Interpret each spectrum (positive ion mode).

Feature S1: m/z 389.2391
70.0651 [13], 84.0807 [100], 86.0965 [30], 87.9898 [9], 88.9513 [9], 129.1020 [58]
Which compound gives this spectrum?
Tentatively Lys-Ile-Glu, CCC(C)C(NC(=O)C(N)CCCCN)C(=O)NC(CCC(=O)O)C(=O)O or a related isomer (C17H32N4O6, [M+H]+). Likely class: Polypeptides. Retention time: 775 s. Energy setting: 50.
Annotated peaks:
  70.0651 = C4H8N+
  84.0807 = C5H10N+
  86.0965 = C5H12N+
  129.1020 = C6H13N2O+
Possible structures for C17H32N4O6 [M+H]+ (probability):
  30% Lys-Ile-Glu, CCC(C)C(NC(=O)C(N)CCCCN)C(=O)NC(CCC(=O)O)C(=O)O
  11% Lys-Leu-Glu, CC(C)CC(NC(=O)C(N)CCCCN)C(=O)NC(CCC(=O)O)C(=O)O
  59% other

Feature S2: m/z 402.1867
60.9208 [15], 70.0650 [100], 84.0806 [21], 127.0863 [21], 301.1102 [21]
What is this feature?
Ranked ion formulas (unconfirmed): C17H28N3O8+ 0.51. The first would be C17H27N3O8 as [M+H]+. If C17H28N3O8+: fragments: 127.0863 C6H11N2O+, 84.0806 C5H10N+, 70.0650 C4H8N+. Retention time: 774 s. Energy setting: 50.

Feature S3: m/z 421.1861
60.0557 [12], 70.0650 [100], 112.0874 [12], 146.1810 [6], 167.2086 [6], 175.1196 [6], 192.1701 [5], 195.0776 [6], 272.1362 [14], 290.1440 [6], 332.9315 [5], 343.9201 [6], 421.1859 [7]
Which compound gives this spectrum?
Tentatively Arg-Asp-Met, CSCCC(NC(=O)C(CC(=O)O)NC(=O)C(N)CCCN=C(N)N)C(=O)O or a related isomer (C15H28N6O6S, [M+H]+). Likely class: Polypeptides. Retention time: 773 s. Energy setting: 50.
Annotated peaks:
  70.0650 = C4H8N+
  112.0874 = C5H10N3+
  175.1196 = C6H15N4O2+
  192.1701 = C8H22N3O2+
  272.1362 = C12H20N2O5+•
  290.1440 = C14H20N5S+
  421.1859 = C15H29N6O6S+ (precursor)
Possible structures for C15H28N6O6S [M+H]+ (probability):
  56% Arg-Asp-Met, CSCCC(NC(=O)C(CC(=O)O)NC(=O)C(N)CCCN=C(N)N)C(=O)O
  44% other

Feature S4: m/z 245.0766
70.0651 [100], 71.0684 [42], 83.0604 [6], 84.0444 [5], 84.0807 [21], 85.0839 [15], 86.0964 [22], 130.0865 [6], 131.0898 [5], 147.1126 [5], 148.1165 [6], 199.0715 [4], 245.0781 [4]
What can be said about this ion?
Tentative composition C9H13N2O6+. The spectrum may be mixed. Retention time: 772 s. Energy setting: 50.
Annotated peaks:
  70.0651 = C4H8N+
  83.0604 = C4H7N2+
  84.0444 = C4H6NO+
  84.0807 = C5H10N+
  130.0865 = C6H12NO2+
  199.0715 = C8H11N2O4+
  245.0781 = C9H13N2O6+ (precursor)
Possible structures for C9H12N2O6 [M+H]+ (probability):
  10% PyroGlu-Asp, O=C(O)CC(NC(=O)C1CCC(=O)N1)C(=O)O
  90% other

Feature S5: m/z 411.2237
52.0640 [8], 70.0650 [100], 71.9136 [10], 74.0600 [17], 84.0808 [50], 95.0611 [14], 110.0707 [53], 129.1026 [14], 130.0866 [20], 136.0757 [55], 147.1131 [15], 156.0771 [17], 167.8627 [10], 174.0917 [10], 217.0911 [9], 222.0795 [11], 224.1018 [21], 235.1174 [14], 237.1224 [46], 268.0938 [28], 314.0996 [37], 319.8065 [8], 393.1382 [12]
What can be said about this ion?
Tentatively Thr-Tyr-Lys, CC(O)C(N)C(=O)NC(Cc1ccc(O)cc1)C(=O)NC(CCCCN)C(=O)O or a related isomer (C19H30N4O6, [M+H]+). Likely class: Polypeptides. The spectrum may be mixed. Retention time: 773 s. Energy setting: 50.
Annotated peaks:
  70.0650 = C4H8N+
  74.0600 = C3H8NO+
  84.0808 = C5H10N+
  95.0611 = C5H7N2+
  110.0707 = C5H8N3+
  129.1026 = C6H13N2O+
  130.0866 = C6H12NO2+
  136.0757 = C8H10NO+
  147.1131 = C6H15N2O2+
  156.0771 = C6H10N3O2+
  174.0917 = C11H12NO+
  222.0795 = C14H10N2O+•
  224.1018 = C10H14N3O3+
  235.1174 = C10H19O6+
  237.1224 = C12H17N2O3+
  268.0938 = C13H16O6+•
Possible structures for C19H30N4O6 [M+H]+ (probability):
  51% Thr-Tyr-Lys, CC(O)C(N)C(=O)NC(Cc1ccc(O)cc1)C(=O)NC(CCCCN)C(=O)O
  49% other

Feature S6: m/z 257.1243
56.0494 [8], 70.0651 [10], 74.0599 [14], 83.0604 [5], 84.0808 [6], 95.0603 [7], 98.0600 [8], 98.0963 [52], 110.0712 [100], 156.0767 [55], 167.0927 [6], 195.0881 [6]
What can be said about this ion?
Likely Thr-His, CC(O)C(N)C(=O)NC(Cc1cnc[nH]1)C(=O)O or a close isomer (C10H16N4O4, [M+H]+). Likely class: Carboxylic acids and derivatives. Retention time: 776 s. Energy setting: 50.
Annotated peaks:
  56.0494 = C3H6N+
  70.0651 = C4H8N+
  74.0599 = C3H8NO+
  83.0604 = C4H7N2+
  84.0808 = C5H10N+
  95.0603 = C5H7N2+
  98.0600 = C5H8NO+
  98.0963 = C6H12N+
  110.0712 = C5H8N3+
  156.0767 = C6H10N3O2+
  167.0927 = C7H11N4O+
  195.0881 = C8H11N4O2+
Possible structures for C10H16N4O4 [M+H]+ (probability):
  72% Thr-His, CC(O)C(N)C(=O)NC(Cc1cnc[nH]1)C(=O)O
  28% other

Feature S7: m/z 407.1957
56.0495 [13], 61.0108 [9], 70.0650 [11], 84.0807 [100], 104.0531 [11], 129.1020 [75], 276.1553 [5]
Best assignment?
Tentatively Lys-Glu-Met, CSCCC(NC(=O)C(CCC(=O)O)NC(=O)C(N)CCCCN)C(=O)O or a related isomer (C16H30N4O6S, [M+H]+). Likely class: Polypeptides. Retention time: 775 s. Energy setting: 50.
Annotated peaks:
  56.0495 = C3H6N+
  61.0108 = C2H5S+
  70.0650 = C4H8N+
  84.0807 = C5H10N+
  104.0531 = C4H10NS+
  129.1020 = C6H13N2O+
  276.1553 = C11H22N3O5+
Possible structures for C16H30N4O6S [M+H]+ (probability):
  61% Lys-Glu-Met, CSCCC(NC(=O)C(CCC(=O)O)NC(=O)C(N)CCCCN)C(=O)O
  39% other

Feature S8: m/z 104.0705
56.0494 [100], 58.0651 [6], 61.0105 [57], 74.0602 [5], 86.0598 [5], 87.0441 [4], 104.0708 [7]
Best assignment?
Likely formula C4H9NO2 ([M+H]+, ion C4H10NO2+). Retention time: 775 s. Energy setting: 50.
Annotated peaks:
  56.0494 = C3H6N+
  58.0651 = C3H8N+
  74.0602 = C3H8NO+
  86.0598 = C4H8NO+
  87.0441 = C4H7O2+
  104.0708 = C4H10NO2+ (precursor)
Possible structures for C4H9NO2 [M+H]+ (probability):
  11% (3-aminooxetan-3-yl)methanol, NC1(CO)COC1
  89% other

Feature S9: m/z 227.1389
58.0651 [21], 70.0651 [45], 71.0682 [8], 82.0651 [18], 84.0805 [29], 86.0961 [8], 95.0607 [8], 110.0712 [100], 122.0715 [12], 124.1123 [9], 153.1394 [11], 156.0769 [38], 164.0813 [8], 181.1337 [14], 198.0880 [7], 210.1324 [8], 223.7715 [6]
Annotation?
Likely formula C11H18N2O3 ([M+H]+, ion C11H19N2O3+). The spectrum may be mixed. Retention time: 773 s. Energy setting: 50.
Annotated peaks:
  58.0651 = C3H8N+
  70.0651 = C4H8N+
  82.0651 = C5H8N+
  84.0805 = C5H10N+
  86.0961 = C5H12N+
  95.0607 = C5H7N2+
  122.0715 = C8H10O+•
  124.1123 = C8H14N+
  153.1394 = C9H17N2+
  181.1337 = C10H17N2O+

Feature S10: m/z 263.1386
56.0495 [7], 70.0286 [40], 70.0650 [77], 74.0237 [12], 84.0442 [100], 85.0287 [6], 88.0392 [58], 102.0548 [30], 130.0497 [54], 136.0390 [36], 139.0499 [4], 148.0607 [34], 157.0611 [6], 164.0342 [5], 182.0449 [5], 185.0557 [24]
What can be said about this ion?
Tentative composition C14H19N2O3+. A better scan would help confirm this. The spectrum may be mixed. Retention time: 773 s. Energy setting: 50.
Annotated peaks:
  56.0495 = C3H6N+
  70.0286 = C3H4NO+
  70.0650 = C4H8N+
  74.0237 = C2H4NO2+
  84.0442 = C4H6NO+
  85.0287 = C4H5O2+
  88.0392 = C3H6NO2+
  102.0548 = C4H8NO2+
  130.0497 = C5H8NO3+
  136.0390 = C7H6NO2+
  139.0499 = C6H7N2O2+
  157.0611 = C6H9N2O3+
  164.0342 = C8H6NO3+

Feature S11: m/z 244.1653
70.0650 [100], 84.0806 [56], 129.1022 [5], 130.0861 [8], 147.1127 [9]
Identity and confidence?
Tentatively Lysylproline, NCCCCC(N)C(=O)N1CCCC1C(=O)O or a related isomer (C11H21N3O3, [M+H]+). Likely class: Carboxylic acids and derivatives. Retention time: 775 s. Energy setting: 50.
Annotated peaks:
  70.0650 = C4H8N+
  84.0806 = C5H10N+
  129.1022 = C6H13N2O+
  130.0861 = C6H12NO2+
  147.1127 = C6H15N2O2+
Possible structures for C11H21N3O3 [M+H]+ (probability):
  17% Lysylproline, NCCCCC(N)C(=O)N1CCCC1C(=O)O
  14% prolyllysine, NCCCCC(NC(=O)C1CCCN1)C(=O)O
  69% other

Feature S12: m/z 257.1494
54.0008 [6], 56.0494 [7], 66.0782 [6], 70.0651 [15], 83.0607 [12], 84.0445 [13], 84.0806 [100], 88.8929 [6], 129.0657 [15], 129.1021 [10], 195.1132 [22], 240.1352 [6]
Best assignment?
Tentative composition C12H21N2O4+. The spectrum may be mixed. Retention time: 773 s. Energy setting: 50.
Annotated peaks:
  56.0494 = C3H6N+
  70.0651 = C4H8N+
  83.0607 = C4H7N2+
  84.0445 = C4H6NO+
  84.0806 = C5H10N+
  129.0657 = C5H9N2O2+
  129.1021 = C6H13N2O+
  195.1132 = C10H15N2O2+

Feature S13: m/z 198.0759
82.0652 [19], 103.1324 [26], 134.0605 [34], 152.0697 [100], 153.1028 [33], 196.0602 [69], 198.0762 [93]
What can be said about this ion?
Likely formula C9H11NO4 ([M+H]+, ion C9H12NO4+). Retention time: 774 s. Energy setting: 50.
Annotated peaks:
  82.0652 = C5H8N+
  134.0605 = C8H8NO+
  152.0697 = C8H10NO2+
  198.0762 = C9H12NO4+ (precursor)
Possible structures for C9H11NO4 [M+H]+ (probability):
  25% dopa, NC(Cc1ccc(O)c(O)c1)C(=O)O
  4% 2-(4-hydroxy-3,5-dimethyl-6-oxo-1H-pyridin-2-yl)acetic acid, Cc1c(O)nc(CC(=O)O)c(C)c1O
  3% 3, 4 Dihydroxy phenyl alanine, CC(Nc1ccc(O)c(O)c1)C(=O)O
  68% other

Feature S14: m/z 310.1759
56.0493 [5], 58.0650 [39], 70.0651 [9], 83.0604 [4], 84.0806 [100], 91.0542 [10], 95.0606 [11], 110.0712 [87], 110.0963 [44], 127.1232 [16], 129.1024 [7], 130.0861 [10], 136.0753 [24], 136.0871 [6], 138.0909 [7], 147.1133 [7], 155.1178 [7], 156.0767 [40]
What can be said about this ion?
Likely formula C15H23N3O4 ([M+H]+, ion C15H24N3O4+). The spectrum may be mixed. Retention time: 775 s. Energy setting: 50.
Annotated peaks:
  56.0493 = C3H6N+
  58.0650 = C3H8N+
  70.0651 = C4H8N+
  83.0604 = C4H7N2+
  84.0806 = C5H10N+
  91.0542 = C7H7+
  95.0606 = C5H7N2+
  110.0712 = C5H8N3+
  110.0963 = C7H12N+
  127.1232 = C7H15N2+
  129.1024 = C6H13N2O+
  130.0861 = C6H12NO2+
  136.0753 = C8H10NO+
  136.0871 = C7H10N3+
  138.0909 = C8H12NO+
  147.1133 = C6H15N2O2+
  155.1178 = C8H15N2O+
  156.0767 = C6H10N3O2+

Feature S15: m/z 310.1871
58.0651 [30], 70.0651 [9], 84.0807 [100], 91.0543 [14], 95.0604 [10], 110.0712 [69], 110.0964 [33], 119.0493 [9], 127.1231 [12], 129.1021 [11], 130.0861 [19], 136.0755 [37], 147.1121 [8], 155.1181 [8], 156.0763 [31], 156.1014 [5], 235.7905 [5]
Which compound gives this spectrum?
Ranked ion formulas (unconfirmed): C14H24N5O3+ 0.89. The first would be C14H23N5O3 as [M+H]+. If C14H24N5O3+: fragments: 156.1014 C8H14NO2+, 156.0763 C6H10N3O2+, 155.1181 C8H15N2O+, 147.1121 C6H15N2O2+, 136.0755 C8H10NO+, 130.0861 C6H12NO2+, 129.1021 C6H13N2O+, 127.1231 C7H15N2+, 119.0493 C8H7O+, 110.0964 C7H12N+, 110.0712 C5H8N3+, 95.0604 C5H7N2+, 91.0543 C7H7+, 84.0807 C5H10N+, 70.0651 C4H8N+, 58.0651 C3H8N+. Retention time: 774 s. Energy setting: 50.

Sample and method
Organism: Escherichia coli
Acquired on: Thermo Orbitrap Exploris 240
Sample: material: culture supernatant; dose: 4x MIC; strain: clinical isolate; time: 0 h
Data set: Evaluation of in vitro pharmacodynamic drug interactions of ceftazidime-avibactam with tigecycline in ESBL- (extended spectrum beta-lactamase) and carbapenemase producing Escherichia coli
